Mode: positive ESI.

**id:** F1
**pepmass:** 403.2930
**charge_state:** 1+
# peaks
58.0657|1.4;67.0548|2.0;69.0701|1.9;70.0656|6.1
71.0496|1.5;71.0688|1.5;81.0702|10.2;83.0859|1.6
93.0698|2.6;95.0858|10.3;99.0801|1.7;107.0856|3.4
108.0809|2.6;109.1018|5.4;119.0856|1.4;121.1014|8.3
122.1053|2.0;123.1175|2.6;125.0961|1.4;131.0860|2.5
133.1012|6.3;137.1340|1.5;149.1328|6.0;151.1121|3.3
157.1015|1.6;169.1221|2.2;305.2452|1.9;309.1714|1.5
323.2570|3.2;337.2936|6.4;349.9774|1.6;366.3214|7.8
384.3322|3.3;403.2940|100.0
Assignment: Likely formula C22H40N2O3 ([M+Na]+, ion C22H40N2NaO3+). This ion alone may not settle the call. (p = 0.79). Eluted at 4.1 min.
Annotated peaks: 403.2940 C22H40N2NaO3+ precursor; 305.2452 C18H34NaO2+ loss of C4H6N2O; 169.1221 C10H17O2+; 157.1015 C12H13+; 151.1121 C10H15O+; 149.1328 C11H17+; 133.1012 C10H13+; 131.0860 C10H11+; 125.0961 C8H13O+; 123.1175 C9H15+; 121.1014 C9H13+; 119.0856 C9H11+; 109.1018 C8H13+; 108.0809 C7H10N+; 107.0856 C8H11+; 99.0801 C6H11O+; 95.0858 C7H11+; 93.0698 C7H9+; 83.0859 C6H11+; 81.0702 C6H9+; 71.0496 C4H7O+; 70.0656 C4H8N+; 69.0701 C5H9+; 67.0548 C5H7+; 58.0657 C3H8N+

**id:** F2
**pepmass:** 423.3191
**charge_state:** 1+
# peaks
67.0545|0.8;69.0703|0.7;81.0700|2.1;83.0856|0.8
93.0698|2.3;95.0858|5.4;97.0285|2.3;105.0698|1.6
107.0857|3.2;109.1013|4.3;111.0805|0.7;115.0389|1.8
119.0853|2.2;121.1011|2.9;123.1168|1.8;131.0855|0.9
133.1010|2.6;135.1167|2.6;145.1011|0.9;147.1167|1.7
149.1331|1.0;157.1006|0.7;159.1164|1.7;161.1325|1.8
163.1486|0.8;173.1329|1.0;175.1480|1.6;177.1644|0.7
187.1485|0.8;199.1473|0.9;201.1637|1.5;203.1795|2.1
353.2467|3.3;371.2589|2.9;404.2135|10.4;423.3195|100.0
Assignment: Tentative composition C24H43N2O4+. This scan alone may not settle the call. (p = 0.76). Eluted at 4.2 min.
Annotated peaks: 423.3195 C24H43N2O4+ precursor; 203.1795 C15H23+; 201.1637 C15H21+; 199.1473 C15H19+; 187.1485 C14H19+; 177.1644 C13H21+; 175.1480 C13H19+; 173.1329 C13H17+; 163.1486 C12H19+; 161.1325 C12H17+; 159.1164 C12H15+; 157.1006 C12H13+; 149.1331 C11H17+; 147.1167 C11H15+; 145.1011 C11H13+; 135.1167 C10H15+; 133.1010 C10H13+; 131.0855 C10H11+; 123.1168 C9H15+; 121.1011 C9H13+; 119.0853 C9H11+; 115.0389 C5H7O3+; 111.0805 C7H11O+; 109.1013 C8H13+; 107.0857 C8H11+; 105.0698 C8H9+; 97.0285 C5H5O2+; 95.0858 C7H11+; 93.0698 C7H9+; 83.0856 C6H11+; 81.0700 C6H9+; 69.0703 C5H9+; 67.0545 C5H7+

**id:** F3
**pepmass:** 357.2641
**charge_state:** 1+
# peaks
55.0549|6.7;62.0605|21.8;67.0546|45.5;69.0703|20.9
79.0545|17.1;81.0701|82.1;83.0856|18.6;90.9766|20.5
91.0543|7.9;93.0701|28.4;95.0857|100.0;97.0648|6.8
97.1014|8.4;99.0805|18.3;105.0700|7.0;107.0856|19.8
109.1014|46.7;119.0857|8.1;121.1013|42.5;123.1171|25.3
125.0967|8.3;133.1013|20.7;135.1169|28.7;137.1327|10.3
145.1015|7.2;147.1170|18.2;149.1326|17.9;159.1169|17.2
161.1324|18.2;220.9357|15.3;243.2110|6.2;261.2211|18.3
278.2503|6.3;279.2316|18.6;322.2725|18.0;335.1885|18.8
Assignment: Likely formula C20H36O5 ([M+H]+, ion C20H37O5+). (p = 0.79). Eluted at 4.2 min.
Annotated peaks: 279.2316 C18H31O2+ loss of C2H6O3; 261.2211 C18H29O+ loss of C2H8O4; 243.2110 C18H27+ loss of C2H10O5; 161.1324 C12H17+ loss of C8H20O5; 159.1169 C12H15+ loss of C8H22O5; 149.1326 C11H17+; 147.1170 C11H15+; 145.1015 C11H13+; 137.1327 C10H17+; 135.1169 C10H15+; 133.1013 C10H13+; 125.0967 C8H13O+; 123.1171 C9H15+; 121.1013 C9H13+; 119.0857 C9H11+; 109.1014 C8H13+; 107.0856 C8H11+; 105.0700 C8H9+; 99.0805 C6H11O+; 97.1014 C7H13+; 97.0648 C6H9O+; 95.0857 C7H11+; 93.0701 C7H9+; 91.0543 C7H7+; 83.0856 C6H11+; 81.0701 C6H9+; 79.0545 C6H7+; 69.0703 C5H9+; 67.0546 C5H7+; 55.0549 C4H7+

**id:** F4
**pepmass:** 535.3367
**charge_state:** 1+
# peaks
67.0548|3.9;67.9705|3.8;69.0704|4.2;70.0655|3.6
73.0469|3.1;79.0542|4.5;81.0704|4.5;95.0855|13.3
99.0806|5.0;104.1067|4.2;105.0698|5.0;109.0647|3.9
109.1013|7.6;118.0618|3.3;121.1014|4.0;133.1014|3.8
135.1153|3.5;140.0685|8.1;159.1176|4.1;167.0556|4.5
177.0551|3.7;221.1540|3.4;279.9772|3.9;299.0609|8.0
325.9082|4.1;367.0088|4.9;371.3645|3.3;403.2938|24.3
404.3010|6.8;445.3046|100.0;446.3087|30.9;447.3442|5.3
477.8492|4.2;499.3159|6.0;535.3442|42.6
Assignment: Mass differences fit C5H8O4 to 403.2938. By mass alone: 109.1013 C8H13+, 105.0698 C8H9+, 95.0855 C7H11+. Formula: undetermined. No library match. Eluted at 4.2 min.

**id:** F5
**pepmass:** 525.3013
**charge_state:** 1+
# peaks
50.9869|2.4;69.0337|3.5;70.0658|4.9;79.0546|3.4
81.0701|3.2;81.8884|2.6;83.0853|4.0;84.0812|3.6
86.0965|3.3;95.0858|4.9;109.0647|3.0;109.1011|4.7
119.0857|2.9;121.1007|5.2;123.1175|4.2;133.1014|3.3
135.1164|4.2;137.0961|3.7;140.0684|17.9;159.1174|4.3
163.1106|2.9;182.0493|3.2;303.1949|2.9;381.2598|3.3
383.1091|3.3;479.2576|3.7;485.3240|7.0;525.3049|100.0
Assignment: Mass differences fit C2H6O to 479.2576. By mass alone: 159.1174 C12H15+, 135.1164 C10H15+, 133.1014 C10H13+, 123.1175 C9H15+, 119.0857 C9H11+, 109.1011 C8H13+, 95.0858 C7H11+, 86.0965 C5H12N+, 84.0812 C5H10N+, 83.0853 C6H11+, 81.0701 C6H9+, 79.0546 C6H7+, 70.0658 C4H8N+. Formula: undetermined. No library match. Eluted at 4.1 min.

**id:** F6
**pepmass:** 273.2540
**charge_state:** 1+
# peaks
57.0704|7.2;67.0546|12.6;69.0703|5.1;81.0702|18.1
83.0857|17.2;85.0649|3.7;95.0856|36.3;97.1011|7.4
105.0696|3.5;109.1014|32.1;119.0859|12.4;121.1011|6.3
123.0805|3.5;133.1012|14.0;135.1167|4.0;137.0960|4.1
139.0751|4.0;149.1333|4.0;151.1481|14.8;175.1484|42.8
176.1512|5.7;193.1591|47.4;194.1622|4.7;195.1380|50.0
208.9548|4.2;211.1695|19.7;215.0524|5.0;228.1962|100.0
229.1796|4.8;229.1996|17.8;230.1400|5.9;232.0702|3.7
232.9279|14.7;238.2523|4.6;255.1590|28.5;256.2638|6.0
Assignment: Mass differences fit C2H7N to 228.1962. By mass alone: 151.1481 C11H19+, 109.1014 C8H13+, 97.1011 C7H13+, 95.0856 C7H11+, 83.0857 C6H11+, 81.0702 C6H9+, 69.0703 C5H9+, 67.0546 C5H7+, 57.0704 C4H9+. Formula: undetermined. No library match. Eluted at 4.1 min.

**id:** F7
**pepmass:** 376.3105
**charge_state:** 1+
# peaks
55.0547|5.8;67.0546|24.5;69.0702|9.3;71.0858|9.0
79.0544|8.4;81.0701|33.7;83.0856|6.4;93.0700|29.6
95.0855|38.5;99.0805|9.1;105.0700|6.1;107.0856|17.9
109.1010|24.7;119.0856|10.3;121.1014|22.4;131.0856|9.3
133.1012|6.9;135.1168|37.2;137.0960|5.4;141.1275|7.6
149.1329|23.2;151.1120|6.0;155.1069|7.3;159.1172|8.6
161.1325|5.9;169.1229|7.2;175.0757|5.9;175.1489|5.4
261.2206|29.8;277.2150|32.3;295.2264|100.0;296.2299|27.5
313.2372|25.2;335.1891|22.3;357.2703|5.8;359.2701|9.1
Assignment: By mass alone: 161.1325 C12H17+, 159.1172 C12H15+, 149.1329 C11H17+, 135.1168 C10H15+, 133.1012 C10H13+, 131.0856 C10H11+, 121.1014 C9H13+, 119.0856 C9H11+, 109.1010 C8H13+, 107.0856 C8H11+, 105.0700 C8H9+, 95.0855 C7H11+, 93.0700 C7H9+, 83.0856 C6H11+, 81.0701 C6H9+, 79.0544 C6H7+, 71.0858 C5H11+, 69.0702 C5H9+, 67.0546 C5H7+, 55.0547 C4H7+. Formula: undetermined. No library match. Eluted at 4.2 min.

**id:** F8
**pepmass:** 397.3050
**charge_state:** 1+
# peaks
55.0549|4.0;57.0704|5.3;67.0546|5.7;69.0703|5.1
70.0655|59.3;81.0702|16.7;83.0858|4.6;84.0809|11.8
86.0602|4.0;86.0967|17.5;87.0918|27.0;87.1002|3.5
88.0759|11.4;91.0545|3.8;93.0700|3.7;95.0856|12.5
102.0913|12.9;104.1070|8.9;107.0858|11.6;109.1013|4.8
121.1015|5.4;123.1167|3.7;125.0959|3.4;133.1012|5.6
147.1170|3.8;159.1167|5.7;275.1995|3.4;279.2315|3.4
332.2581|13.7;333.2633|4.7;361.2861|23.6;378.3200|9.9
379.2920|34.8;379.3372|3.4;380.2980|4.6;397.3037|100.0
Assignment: Tentative composition C22H41N2O4+. (p = 0.73). Eluted at 4.1 min.
Annotated peaks: 397.3037 C22H41N2O4+ precursor; 361.2861 C22H37N2O2+ loss of 2 H2O; 332.2581 C21H34NO2+ loss of CH7NO2; 279.2315 C18H31O2+ loss of C4H10N2O2; 159.1167 C12H15+; 147.1170 C11H15+; 133.1012 C10H13+; 125.0959 C8H13O+; 123.1167 C9H15+; 121.1015 C9H13+; 109.1013 C8H13+; 107.0858 C8H11+; 104.1070 C5H14NO+; 102.0913 C5H12NO+; 95.0856 C7H11+; 93.0700 C7H9+; 91.0545 C7H7+; 88.0759 C4H10NO+; 87.0918 C4H11N2+; 86.0967 C5H12N+; 86.0602 C4H8NO+; 84.0809 C5H10N+; 83.0858 C6H11+; 81.0702 C6H9+; 70.0655 C4H8N+; 69.0703 C5H9+; 67.0546 C5H7+; 57.0704 C4H9+; 55.0549 C4H7+

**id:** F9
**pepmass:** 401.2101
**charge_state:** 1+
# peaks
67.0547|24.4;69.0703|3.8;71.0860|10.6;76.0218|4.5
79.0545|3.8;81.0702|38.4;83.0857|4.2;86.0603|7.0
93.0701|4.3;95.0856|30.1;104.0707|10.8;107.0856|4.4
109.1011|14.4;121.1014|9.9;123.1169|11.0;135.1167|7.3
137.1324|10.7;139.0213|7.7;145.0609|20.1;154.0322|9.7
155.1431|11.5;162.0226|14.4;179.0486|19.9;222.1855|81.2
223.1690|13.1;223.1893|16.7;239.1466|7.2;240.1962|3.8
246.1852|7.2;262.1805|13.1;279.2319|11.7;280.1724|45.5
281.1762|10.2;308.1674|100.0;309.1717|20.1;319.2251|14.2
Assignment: Likely formula C19H32N2O5S ([M+H]+, ion C19H33N2O5S+). Class: Carboxylic acids and derivatives. This scan alone may not settle the call. (p = 0.74). Eluted at 4.1 min.
Annotated peaks: 319.2251 C15H31N2O5+ loss of C4H2S; 308.1674 C17H26NO2S+ loss of C2H7NO3; 280.1724 C16H26NOS+ loss of C3H7NO4; 279.2319 C18H31O2+ loss of CH2N2O3S; 262.1805 C16H24NO2+ loss of C3H9NO3S; 246.1852 C16H24NO+ loss of C3H9NO4S; 239.1466 C14H23OS+ loss of C5H10N2O4; 223.1690 C14H23O2+ loss of C5H10N2O3S; 222.1855 C14H24NO+ loss of C5H9NO4S; 162.0226 C5H8NO3S+; 155.1431 C10H19O+; 154.0322 C7H8NOS+; 145.0609 C5H9N2O3+; 139.0213 C7H7OS+; 137.1324 C10H17+; 135.1167 C10H15+; 123.1169 C9H15+; 121.1014 C9H13+; 109.1011 C8H13+; 107.0856 C8H11+; 104.0707 C4H10NO2+; 95.0856 C7H11+; 93.0701 C7H9+; 86.0603 C4H8NO+; 83.0857 C6H11+; 81.0702 C6H9+; 76.0218 C2H6NS+; 71.0860 C5H11+; 67.0547 C5H7+

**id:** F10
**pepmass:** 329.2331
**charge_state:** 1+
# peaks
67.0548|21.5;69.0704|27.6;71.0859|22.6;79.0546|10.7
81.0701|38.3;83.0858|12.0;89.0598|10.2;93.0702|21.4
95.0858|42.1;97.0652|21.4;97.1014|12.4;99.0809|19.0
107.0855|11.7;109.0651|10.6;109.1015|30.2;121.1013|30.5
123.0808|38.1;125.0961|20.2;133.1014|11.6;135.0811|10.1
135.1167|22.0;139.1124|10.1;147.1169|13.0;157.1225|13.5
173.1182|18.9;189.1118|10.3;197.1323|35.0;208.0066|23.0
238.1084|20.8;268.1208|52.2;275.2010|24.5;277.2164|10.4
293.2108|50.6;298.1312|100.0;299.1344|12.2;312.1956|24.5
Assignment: Likely formula C18H32O5 ([M+H]+, ion C18H33O5+). (p = 0.86). Eluted at 4.2 min.
Annotated peaks: 293.2108 C18H29O3+ loss of 2 H2O; 275.2010 C18H27O2+ loss of 3 H2O; 197.1323 C15H17+ loss of C3H16O5; 189.1118 C9H17O4+ loss of C9H16O; 173.1182 C9H17O3+ loss of C9H16O2; 157.1225 C9H17O2+ loss of C9H16O3; 147.1169 C11H15+ loss of C7H18O5; 139.1124 C9H15O+ loss of C9H18O4; 135.1167 C10H15+ loss of C8H18O5; 135.0811 C9H11O+ loss of C9H22O4; 133.1014 C10H13+ loss of C8H20O5; 125.0961 C8H13O+; 123.0808 C8H11O+; 121.1013 C9H13+; 109.1015 C8H13+; 109.0651 C7H9O+; 107.0855 C8H11+; 99.0809 C6H11O+; 97.1014 C7H13+; 97.0652 C6H9O+; 95.0858 C7H11+; 93.0702 C7H9+; 83.0858 C6H11+; 81.0701 C6H9+; 79.0546 C6H7+; 71.0859 C5H11+; 69.0704 C5H9+; 67.0548 C5H7+

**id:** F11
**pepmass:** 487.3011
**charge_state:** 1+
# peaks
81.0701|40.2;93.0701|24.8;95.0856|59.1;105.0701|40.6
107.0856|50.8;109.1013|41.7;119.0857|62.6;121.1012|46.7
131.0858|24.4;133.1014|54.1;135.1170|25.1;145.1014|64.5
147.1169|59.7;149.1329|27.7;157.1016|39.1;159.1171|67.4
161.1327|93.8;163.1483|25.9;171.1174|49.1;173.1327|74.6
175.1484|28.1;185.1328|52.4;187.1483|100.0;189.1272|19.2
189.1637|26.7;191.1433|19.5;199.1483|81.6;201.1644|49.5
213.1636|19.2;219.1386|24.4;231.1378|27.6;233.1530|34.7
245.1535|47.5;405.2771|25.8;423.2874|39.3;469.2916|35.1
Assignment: Tentative composition C27H44NaO6+. This ion alone may not settle the call. (p = 0.69). Eluted at 4.1 min.
Annotated peaks: 469.2916 C27H42NaO5+ loss of H2O; 423.2874 C26H40NaO3+ loss of CH2O2 + H2O; 245.1535 C16H21O2+; 231.1378 C15H19O2+; 219.1386 C14H19O2+; 213.1636 C16H21+; 201.1644 C15H21+; 199.1483 C15H19+; 191.1433 C13H19O+; 189.1637 C14H21+; 189.1272 C13H17O+; 187.1483 C14H19+; 185.1328 C14H17+; 175.1484 C13H19+; 173.1327 C13H17+; 171.1174 C13H15+; 163.1483 C12H19+; 161.1327 C12H17+; 159.1171 C12H15+; 157.1016 C12H13+; 149.1329 C11H17+; 147.1169 C11H15+; 145.1014 C11H13+; 135.1170 C10H15+; 133.1014 C10H13+; 131.0858 C10H11+; 121.1012 C9H13+; 119.0857 C9H11+; 109.1013 C8H13+; 107.0856 C8H11+; 105.0701 C8H9+; 95.0856 C7H11+; 93.0701 C7H9+; 81.0701 C6H9+

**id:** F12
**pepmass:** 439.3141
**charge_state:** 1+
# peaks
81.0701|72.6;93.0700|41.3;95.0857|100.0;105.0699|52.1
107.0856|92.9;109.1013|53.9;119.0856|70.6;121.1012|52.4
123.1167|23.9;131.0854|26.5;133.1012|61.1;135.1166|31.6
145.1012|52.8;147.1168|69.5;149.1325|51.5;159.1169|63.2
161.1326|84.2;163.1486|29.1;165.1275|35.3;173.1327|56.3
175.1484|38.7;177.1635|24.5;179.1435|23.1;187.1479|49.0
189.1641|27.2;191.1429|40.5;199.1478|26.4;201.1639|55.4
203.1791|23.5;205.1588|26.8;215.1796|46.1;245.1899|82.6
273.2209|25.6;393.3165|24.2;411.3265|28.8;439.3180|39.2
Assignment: Tentative composition C24H43N2O5+. This ion alone may not settle the call. (p = 0.76). Eluted at 4.1 min.
Annotated peaks: 439.3180 C24H43N2O5+ precursor; 273.2209 C19H29O+ loss of C5H14N2O4; 245.1899 C17H25O+ loss of C7H18N2O4; 215.1796 C16H23+; 205.1588 C14H21O+; 203.1791 C15H23+; 201.1639 C15H21+; 199.1478 C15H19+; 191.1429 C13H19O+; 189.1641 C14H21+; 187.1479 C14H19+; 179.1435 C12H19O+; 177.1635 C13H21+; 175.1484 C13H19+; 173.1327 C13H17+; 165.1275 C11H17O+; 163.1486 C12H19+; 161.1326 C12H17+; 159.1169 C12H15+; 149.1325 C11H17+; 147.1168 C11H15+; 145.1012 C11H13+; 135.1166 C10H15+; 133.1012 C10H13+; 131.0854 C10H11+; 123.1167 C9H15+; 121.1012 C9H13+; 119.0856 C9H11+; 109.1013 C8H13+; 107.0856 C8H11+; 105.0699 C8H9+; 95.0857 C7H11+; 93.0700 C7H9+; 81.0701 C6H9+

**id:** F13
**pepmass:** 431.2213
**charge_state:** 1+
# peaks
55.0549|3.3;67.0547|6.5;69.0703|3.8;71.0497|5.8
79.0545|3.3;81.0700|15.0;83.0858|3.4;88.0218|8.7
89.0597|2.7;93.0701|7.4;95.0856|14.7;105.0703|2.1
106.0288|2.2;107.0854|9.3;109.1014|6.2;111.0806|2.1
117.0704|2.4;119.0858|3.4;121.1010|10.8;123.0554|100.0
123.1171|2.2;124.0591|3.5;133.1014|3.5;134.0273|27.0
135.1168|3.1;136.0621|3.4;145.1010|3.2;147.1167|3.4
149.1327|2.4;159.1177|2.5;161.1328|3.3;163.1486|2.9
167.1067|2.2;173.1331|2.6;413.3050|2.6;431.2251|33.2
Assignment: By mass alone: 121.1010 C9H13+, 109.1014 C8H13+, 107.0854 C8H11+, 95.0856 C7H11+, 93.0701 C7H9+, 81.0700 C6H9+, 71.0497 C4H7O+, 67.0547 C5H7+. Tentative formulas, best first: C20H35N2O6S+ (94% of fragment height). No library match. Eluted at 4.1 min.

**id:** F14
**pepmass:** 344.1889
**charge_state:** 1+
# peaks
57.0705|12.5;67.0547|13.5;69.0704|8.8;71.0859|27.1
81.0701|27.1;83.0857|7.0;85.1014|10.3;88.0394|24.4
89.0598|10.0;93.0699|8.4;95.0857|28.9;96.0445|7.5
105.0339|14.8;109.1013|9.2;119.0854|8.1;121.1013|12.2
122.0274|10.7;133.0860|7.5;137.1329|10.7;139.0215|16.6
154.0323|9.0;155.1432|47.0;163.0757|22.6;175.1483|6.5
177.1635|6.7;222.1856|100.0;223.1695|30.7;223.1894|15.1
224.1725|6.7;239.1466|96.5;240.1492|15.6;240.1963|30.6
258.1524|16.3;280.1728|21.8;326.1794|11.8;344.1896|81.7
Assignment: Likely formula C17H29NO4S ([M+H]+, ion C17H30NO4S+). Class: Carboxylic acids and derivatives. (p = 0.78). Eluted at 4.2 min.
Annotated peaks: 344.1896 C17H30NO4S+ precursor; 326.1794 C17H28NO3S+ loss of H2O; 280.1728 C16H26NOS+ loss of CH2O2 + H2O; 258.1524 C13H24NO2S+ loss of C4H6O2; 240.1963 C14H26NO2+ loss of C3H4O2S; 239.1466 C14H23OS+ loss of C3H7NO3; 223.1695 C14H23O2+ loss of C3H7NO2S; 222.1856 C14H24NO+ loss of C3H6O3S; 177.1635 C13H21+ loss of C4H9NO4S; 175.1483 C13H19+ loss of C4H11NO4S; 163.0757 C10H11O2+ loss of C7H19NO2S; 155.1432 C10H19O+ loss of C7H11NO3S; 154.0323 C7H8NOS+ loss of C10H22O3; 139.0215 C7H7OS+; 137.1329 C10H17+; 122.0274 C3H8NO2S+; 121.1013 C9H13+; 119.0854 C9H11+; 109.1013 C8H13+; 105.0339 C7H5O+; 96.0445 C5H6NO+; 95.0857 C7H11+; 93.0699 C7H9+; 88.0394 C3H6NO2+; 85.1014 C6H13+; 83.0857 C6H11+; 81.0701 C6H9+; 71.0859 C5H11+; 69.0704 C5H9+; 67.0547 C5H7+; 57.0705 C4H9+

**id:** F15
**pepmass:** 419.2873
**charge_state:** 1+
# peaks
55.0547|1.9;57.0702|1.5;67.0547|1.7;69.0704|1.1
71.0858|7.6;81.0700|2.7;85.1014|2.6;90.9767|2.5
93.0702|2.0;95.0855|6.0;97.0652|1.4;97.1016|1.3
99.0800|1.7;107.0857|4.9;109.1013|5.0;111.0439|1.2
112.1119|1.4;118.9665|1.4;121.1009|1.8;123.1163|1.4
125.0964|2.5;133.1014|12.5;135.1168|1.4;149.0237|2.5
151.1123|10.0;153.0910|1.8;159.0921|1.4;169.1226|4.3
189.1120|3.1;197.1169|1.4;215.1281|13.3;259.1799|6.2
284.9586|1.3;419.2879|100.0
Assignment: Tentative composition C22H40N2NaO4+. This ion alone may not settle the call. (p = 0.84). Eluted at 4.1 min.
Annotated peaks: 419.2879 C22H40N2NaO4+ precursor; 259.1799 C14H24N2NaO+ loss of C8H16O3; 215.1281 C11H19O4+; 197.1169 C11H17O3+; 189.1120 C9H17O4+; 169.1226 C10H17O2+; 159.0921 C10H11N2+; 153.0910 C9H13O2+; 151.1123 C10H15O+; 149.0237 C8H5O3+; 135.1168 C10H15+; 133.1014 C10H13+; 125.0964 C8H13O+; 123.1163 C9H15+; 121.1009 C9H13+; 112.1119 C7H14N+; 111.0439 C6H7O2+; 109.1013 C8H13+; 107.0857 C8H11+; 99.0800 C6H11O+; 97.1016 C7H13+; 97.0652 C6H9O+; 95.0855 C7H11+; 93.0702 C7H9+; 85.1014 C6H13+; 81.0700 C6H9+; 71.0858 C5H11+; 69.0704 C5H9+; 67.0547 C5H7+; 57.0702 C4H9+; 55.0547 C4H7+

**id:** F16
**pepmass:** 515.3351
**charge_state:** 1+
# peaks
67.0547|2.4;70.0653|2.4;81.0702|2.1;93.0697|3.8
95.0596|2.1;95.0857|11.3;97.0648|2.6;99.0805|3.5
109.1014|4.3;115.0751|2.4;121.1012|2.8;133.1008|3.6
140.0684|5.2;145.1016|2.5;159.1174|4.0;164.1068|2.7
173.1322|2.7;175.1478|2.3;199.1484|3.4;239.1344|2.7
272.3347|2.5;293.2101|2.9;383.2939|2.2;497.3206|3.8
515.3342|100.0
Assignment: Mass differences fit C5H8O4 to 383.2939. By mass alone: 173.1322 C13H17+, 159.1174 C12H15+, 145.1016 C11H13+, 133.1008 C10H13+, 121.1012 C9H13+, 109.1014 C8H13+, 95.0857 C7H11+, 93.0697 C7H9+, 81.0702 C6H9+, 70.0653 C4H8N+, 67.0547 C5H7+. Formula: undetermined. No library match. Eluted at 4.2 min.

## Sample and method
Organism or sample type: Mus musculus
Instrument: Q Exactive
Preparation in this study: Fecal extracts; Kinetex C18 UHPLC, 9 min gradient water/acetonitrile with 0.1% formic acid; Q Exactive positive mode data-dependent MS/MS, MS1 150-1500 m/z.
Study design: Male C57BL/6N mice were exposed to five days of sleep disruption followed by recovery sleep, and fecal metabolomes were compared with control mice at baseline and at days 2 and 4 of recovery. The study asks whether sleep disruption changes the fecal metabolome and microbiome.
Strain: C57BL/6N
Material: feces
Method: C18 UHPLC, Q Exactive, positive mode
Study: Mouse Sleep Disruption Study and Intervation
Keywords: Sleep Disruption
MassIVE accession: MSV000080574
